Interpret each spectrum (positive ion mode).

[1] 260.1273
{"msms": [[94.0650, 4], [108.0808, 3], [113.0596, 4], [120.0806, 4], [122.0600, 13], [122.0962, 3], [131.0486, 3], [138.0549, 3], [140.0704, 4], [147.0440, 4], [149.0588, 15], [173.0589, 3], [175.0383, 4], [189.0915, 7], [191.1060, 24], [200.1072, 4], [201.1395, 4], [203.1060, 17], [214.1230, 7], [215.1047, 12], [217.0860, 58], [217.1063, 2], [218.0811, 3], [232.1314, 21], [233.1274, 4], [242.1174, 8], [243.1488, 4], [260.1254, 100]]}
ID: Mass differences fit H2O to 242.1174, CH2O2 to 214.1230. Low-mass fragments fit 122.0962 C8H12N+, 122.0600 C7H8NO+, 120.0806 C8H10N+, 94.0650 C6H8N+. It comes off at 3.1 min.

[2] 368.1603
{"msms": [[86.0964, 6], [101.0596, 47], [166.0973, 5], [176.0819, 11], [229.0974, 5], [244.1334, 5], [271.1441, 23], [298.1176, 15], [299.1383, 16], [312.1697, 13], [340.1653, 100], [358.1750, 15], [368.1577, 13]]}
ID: Ion formula probably C20H22N3O4+. (p = 0.58). It comes off at 3.4 min.
Assigned peaks: m/z 86.0964 C5H12N+; m/z 101.0596 C5H9O2+; m/z 166.0973 C8H12N3O+; m/z 176.0819 C9H10N3O+; m/z 229.0974 C13H13N2O2+; m/z 244.1334 C15H18NO2+; m/z 271.1441 C16H19N2O2+ (C4H3NO2 lost); m/z 298.1176 C16H16N3O3+ (C4H6O lost); m/z 299.1383 C17H19N2O3+ (C3H3NO lost); m/z 312.1697 C18H22N3O2+ (C2O2 lost); m/z 340.1653 C19H22N3O3+ (CO lost); m/z 368.1577 C20H22N3O4+ precursor

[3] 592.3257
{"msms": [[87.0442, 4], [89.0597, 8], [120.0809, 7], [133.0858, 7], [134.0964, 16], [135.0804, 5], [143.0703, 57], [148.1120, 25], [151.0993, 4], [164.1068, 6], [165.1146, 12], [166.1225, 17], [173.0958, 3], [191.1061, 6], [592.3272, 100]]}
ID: Ion formula probably C35H46NO7+. (p = 0.56). It comes off at 3.8 min.
Assigned peaks: m/z 87.0442 C4H7O2+; m/z 120.0809 C8H10N+; m/z 134.0964 C9H12N+; m/z 135.0804 C9H11O+; m/z 143.0703 C7H11O3+; m/z 148.1120 C10H14N+; m/z 164.1068 C10H14NO+; m/z 165.1146 C10H15NO+•; m/z 166.1225 C10H16NO+; m/z 173.0958 C12H13O+; m/z 191.1061 C12H15O2+; m/z 592.3272 C35H46NO7+ precursor

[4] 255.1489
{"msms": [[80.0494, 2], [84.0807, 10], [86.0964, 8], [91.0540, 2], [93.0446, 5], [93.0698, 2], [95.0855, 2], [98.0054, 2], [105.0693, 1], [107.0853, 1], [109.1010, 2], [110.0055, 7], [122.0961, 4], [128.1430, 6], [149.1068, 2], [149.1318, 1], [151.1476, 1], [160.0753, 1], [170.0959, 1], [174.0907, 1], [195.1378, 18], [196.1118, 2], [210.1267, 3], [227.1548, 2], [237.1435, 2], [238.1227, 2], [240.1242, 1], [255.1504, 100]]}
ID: Ion formula probably C16H19N2O+. (p = 0.58). It comes off at 3.9 min.
Assigned peaks: m/z 80.0494 C5H6N+; m/z 84.0807 C5H10N+; m/z 86.0964 C5H12N+; m/z 91.0540 C7H7+; m/z 93.0446 C5H5N2+; m/z 93.0698 C7H9+; m/z 95.0855 C7H11+; m/z 105.0693 C8H9+; m/z 107.0853 C8H11+; m/z 109.1010 C8H13+; m/z 122.0961 C8H12N+; m/z 149.1068 C9H13N2+; m/z 160.0753 C10H10NO+ (C6H9N lost); m/z 170.0959 C12H12N+ (C4H7NO lost); m/z 174.0907 C11H12NO+ (C5H7N lost); m/z 196.1118 C14H14N+ (C2H5NO lost); m/z 210.1267 C15H16N+ (CH3NO lost); m/z 227.1548 C15H19N2+ (CO lost); m/z 238.1227 C16H16NO+ (NH3 lost); m/z 255.1504 C16H19N2O+ precursor

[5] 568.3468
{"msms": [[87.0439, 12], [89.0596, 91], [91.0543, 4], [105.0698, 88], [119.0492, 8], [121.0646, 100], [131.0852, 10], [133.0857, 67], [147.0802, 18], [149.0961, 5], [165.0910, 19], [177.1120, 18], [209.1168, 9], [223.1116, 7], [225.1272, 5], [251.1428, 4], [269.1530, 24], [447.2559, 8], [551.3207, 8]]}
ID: C30H50NO9+; most likely C30H46O9 as [M+NH4]+. No structure assigned. (p = 0.89). It comes off at 4.5 min.
Ranked candidates for C30H46O9 [M+NH4]+: CC(c1ccccc1)c1ccc(OCCOCCOCCOCCOCCOCCOCCOCCO)cc1 (in silico): 0.10; something else: 0.90
Assigned peaks: m/z 87.0439 C4H7O2+; m/z 89.0596 C4H9O2+; m/z 91.0543 C7H7+; m/z 105.0698 C8H9+; m/z 119.0492 C8H7O+; m/z 121.0646 C8H9O+; m/z 131.0852 C10H11+; m/z 133.0857 C6H13O3+; m/z 147.0802 C10H11O+; m/z 149.0961 C10H13O+; m/z 165.0910 C10H13O2+; m/z 177.1120 C8H17O4+; m/z 209.1168 C12H17O3+; m/z 223.1116 C16H15O+; m/z 225.1272 C16H17O+; m/z 251.1428 C18H19O+; m/z 269.1530 C18H21O2+; m/z 447.2559 C22H39O9+; m/z 551.3207 C30H47O9+ (NH3 lost)

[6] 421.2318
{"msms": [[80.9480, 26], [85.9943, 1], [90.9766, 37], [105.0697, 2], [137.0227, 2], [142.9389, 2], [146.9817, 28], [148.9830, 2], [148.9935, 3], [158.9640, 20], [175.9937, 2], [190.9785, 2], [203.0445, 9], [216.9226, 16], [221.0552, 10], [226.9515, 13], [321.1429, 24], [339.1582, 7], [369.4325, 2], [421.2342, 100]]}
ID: Ion formula C18H39NaO7P+; adduct and structure open. It comes off at 5.3 min.

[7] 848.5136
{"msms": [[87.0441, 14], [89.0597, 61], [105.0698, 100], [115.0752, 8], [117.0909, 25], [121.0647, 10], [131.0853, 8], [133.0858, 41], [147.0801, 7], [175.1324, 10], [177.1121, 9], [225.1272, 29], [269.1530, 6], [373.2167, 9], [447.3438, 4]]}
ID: C46H74NO13+; most likely C46H70O13 as [M+NH4]+. No structure assigned. (p = 0.70). It comes off at 5.4 min.
Ranked candidates for C46H70O13 [M+NH4]+: CC(OCCOCCOCCOCCOCCOCCOCCOCCOCCOCCOCCOCCOc1ccc(C(C)c2ccccc2)cc1)c1ccccc1 (in silico): 0.11; something else: 0.89
Assigned peaks: m/z 87.0441 C4H7O2+; m/z 105.0698 C8H9+; m/z 115.0752 C6H11O2+; m/z 117.0909 C6H13O2+; m/z 121.0647 C8H9O+; m/z 131.0853 C10H11+; m/z 147.0801 C10H11O+; m/z 175.1324 C9H19O3+; m/z 225.1272 C16H17O+; m/z 269.1530 C18H21O2+; m/z 373.2167 C26H29O2+; m/z 447.3438 C28H47O4+

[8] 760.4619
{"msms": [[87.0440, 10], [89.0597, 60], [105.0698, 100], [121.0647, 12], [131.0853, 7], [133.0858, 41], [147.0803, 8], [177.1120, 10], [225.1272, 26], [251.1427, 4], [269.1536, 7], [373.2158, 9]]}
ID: Low-mass fragments fit 131.0853 C10H11+, 105.0698 C8H9+, 89.0597 C4H9O2+, 87.0440 C4H7O2+. Possible markers: 89.0597 (polyethylene glycol unit). It comes off at 5.4 min.

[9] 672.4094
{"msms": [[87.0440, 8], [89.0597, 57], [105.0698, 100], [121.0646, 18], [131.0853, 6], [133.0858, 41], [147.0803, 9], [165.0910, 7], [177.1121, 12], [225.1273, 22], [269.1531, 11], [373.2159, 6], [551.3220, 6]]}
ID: Ion formula probably C33H63KNO10+. Another ion of the same compound would help confirm this. (p = 0.53). It comes off at 5.4 min.
Assigned peaks: m/z 87.0440 C4H7O2+; m/z 89.0597 C4H9O2+; m/z 105.0698 C8H9+; m/z 121.0646 C8H9O+; m/z 131.0853 C10H11+; m/z 133.0858 C6H13O3+; m/z 147.0803 C10H11O+; m/z 165.0910 C10H13O2+; m/z 177.1121 C8H17O4+; m/z 225.1273 C16H17O+; m/z 269.1531 C18H21O2+

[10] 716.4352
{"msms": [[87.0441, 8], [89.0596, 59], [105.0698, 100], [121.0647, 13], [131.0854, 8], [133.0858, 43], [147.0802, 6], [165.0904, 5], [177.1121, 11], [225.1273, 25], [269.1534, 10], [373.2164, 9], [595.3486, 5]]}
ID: Ion formula probably C40H62NO10+. (p = 0.57). It comes off at 5.4 min.
Assigned peaks: m/z 87.0441 C4H7O2+; m/z 105.0698 C8H9+; m/z 121.0647 C8H9O+; m/z 131.0854 C10H11+; m/z 147.0802 C10H11O+; m/z 165.0904 C10H13O2+; m/z 225.1273 C16H17O+; m/z 269.1534 C18H21O2+; m/z 373.2164 C26H29O2+; m/z 595.3486 C32H51O10+

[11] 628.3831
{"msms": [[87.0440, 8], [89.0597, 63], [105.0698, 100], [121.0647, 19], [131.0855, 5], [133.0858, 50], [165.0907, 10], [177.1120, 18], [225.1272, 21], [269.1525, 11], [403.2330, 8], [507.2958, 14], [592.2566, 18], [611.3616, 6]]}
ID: Low-mass fragments fit 131.0855 C10H11+, 105.0698 C8H9+, 89.0597 C4H9O2+, 87.0440 C4H7O2+. Possible markers: 89.0597 (polyethylene glycol unit). Tentative formulas, best first: C36H54NO8+, score 0.45. It comes off at 5.4 min.

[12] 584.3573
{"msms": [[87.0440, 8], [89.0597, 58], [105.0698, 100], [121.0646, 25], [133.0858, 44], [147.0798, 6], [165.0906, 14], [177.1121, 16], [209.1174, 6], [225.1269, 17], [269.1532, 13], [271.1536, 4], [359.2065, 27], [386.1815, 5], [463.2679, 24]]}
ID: Tentative formulas, best first: C34H50NO7+, score 0.81. If C34H50NO7+: fragment formulas: 463.2679 C26H39O7+, 359.2065 C18H31O7+, 271.1536 C14H23O5+, 269.1532 C18H21O2+, 225.1269 C16H17O+, 209.1174 C12H17O3+, 165.0906 C10H13O2+, 147.0798 C10H11O+, 121.0646 C8H9O+, 105.0698 C8H9+, 87.0440 C4H7O2+. It comes off at 5.4 min.

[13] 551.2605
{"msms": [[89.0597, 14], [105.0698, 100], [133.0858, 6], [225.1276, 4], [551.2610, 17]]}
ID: Low-mass fragments fit 105.0698 C8H9+, 89.0597 C4H9O2+. Tentative formulas, best first: C30H40NaO8+, score 0.21. It comes off at 5.9 min.

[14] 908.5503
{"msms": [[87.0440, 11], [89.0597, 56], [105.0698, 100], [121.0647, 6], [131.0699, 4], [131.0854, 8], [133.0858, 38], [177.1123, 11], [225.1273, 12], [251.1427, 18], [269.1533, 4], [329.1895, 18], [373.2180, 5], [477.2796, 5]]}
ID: Low-mass fragments fit 131.0854 C10H11+, 105.0698 C8H9+, 89.0597 C4H9O2+, 87.0440 C4H7O2+. Possible markers: 89.0597 (polyethylene glycol unit). It comes off at 6.0 min.

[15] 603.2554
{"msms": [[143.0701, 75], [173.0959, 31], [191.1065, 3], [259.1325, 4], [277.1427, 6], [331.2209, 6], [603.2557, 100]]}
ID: Likely C=C(C)C(=O)OCC(O)COc1ccc(C(C)(C)c2ccc(OCC(COC(=O)C(=C)C)OC(=O)C(=C)C)cc2)cc1 (C33H40O9, [M+Na]+). (p = 0.72). It comes off at 6.0 min.
Ranked candidates for C33H40O9 [M+Na]+: C=C(C)C(=O)OCC(O)COc1ccc(C(C)(C)c2ccc(OCC(COC(=O)C(=C)C)OC(=O)C(=C)C)cc2)cc1: 0.72; something else: 0.28
Assigned peaks: m/z 143.0701 C7H11O3+ from *CC(O)COC(=O)C(=C)C; m/z 173.0959 C12H13O+; m/z 191.1065 C12H15O2+; m/z 259.1325 C16H19O3+; m/z 277.1427 C16H21O4+ from *C(C)(C)c1ccc(OCC(O)COC(=O)C(=C)C)cc1; m/z 603.2557 C33H40NaO9+ precursor

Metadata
Organism: Homo sapiens
Instrument: Q Exactive
Clinical group: no disease reported
Material: tooth powder
Method: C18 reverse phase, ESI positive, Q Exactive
Extract: methanol-water (1:1)
Project: phase2 1000 teeth
